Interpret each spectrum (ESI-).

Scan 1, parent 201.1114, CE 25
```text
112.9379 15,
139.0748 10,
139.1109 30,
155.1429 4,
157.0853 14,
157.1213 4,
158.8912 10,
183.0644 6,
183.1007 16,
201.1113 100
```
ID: Ion formula probably C10H17O4-. Observed at 705 s.
Peak assignments: 139.0748: C8H11O2- (loss of C2H6O2) | 139.1109: C9H15O- (loss of CH2O3) | 157.0853: C8H13O3- (loss of C2H4O) | 157.1213: C9H17O2- (loss of CO2) | 183.1007: C10H15O3- (loss of H2O) | 201.1113: C10H17O4- precursor

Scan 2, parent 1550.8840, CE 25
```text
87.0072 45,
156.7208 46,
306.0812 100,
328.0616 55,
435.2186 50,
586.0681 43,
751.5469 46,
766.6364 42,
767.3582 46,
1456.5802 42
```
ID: Ion formula probably C74H133N3NaO29-. This ion alone may not settle the call. Much of the strong signal is not assigned to this ion. Observed at 707 s.

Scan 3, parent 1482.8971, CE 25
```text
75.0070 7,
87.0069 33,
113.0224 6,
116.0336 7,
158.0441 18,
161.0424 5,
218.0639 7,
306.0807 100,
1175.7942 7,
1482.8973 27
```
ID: Tentatively CCCCCCCCCCCCCC=CC(O)C(COC1OC(CO)C(OC2OC(CO)C(OC3OC(CO)C(O)C(O)C3NC(C)=O)C(OC3(C(=O)O)CC(O)C(NC(=O)CO)C(C(O)C(O)CO)O3)C2O)C(O)C1O)NC(=O)CCCCCCCCCCCCCCCCCCCCCCC or a related isomer (C73H133N3O27, [M-H]-). Observed at 708 s.
Structure candidates for C73H133N3O27 [M-H]-, most likely first: CCCCCCCCCCCCCC=CC(O)C(COC1OC(CO)C(OC2OC(CO)C(OC3OC(CO)C(O)C(O)C3NC(C)=O)C(OC3(C(=O)O)CC(O)C(NC(=O)CO)C(C(O)C(O)CO)O3)C2O)C(O)C1O)NC(=O)CCCCCCCCCCCCCCCCCCCCCCC (0.36) | none of these (0.64)
Peak assignments: 116.0336: C4H6NO3- | 158.0441: C6H8NO4- | 306.0807: C11H16NO9- | 1175.7942: C63H115O19- | 1482.8973: C73H132N3O27- precursor

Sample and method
Organism or sample type: Mus musculus
MS platform: Thermo Q Exactive Plus Orbitrap
Time: 16 weeks
Genotype: LBP overexpression knock-in (LBP KI/KI)
Method: negative mode, reversed phase C18
Treatment: normal diet
Material: liver
Sample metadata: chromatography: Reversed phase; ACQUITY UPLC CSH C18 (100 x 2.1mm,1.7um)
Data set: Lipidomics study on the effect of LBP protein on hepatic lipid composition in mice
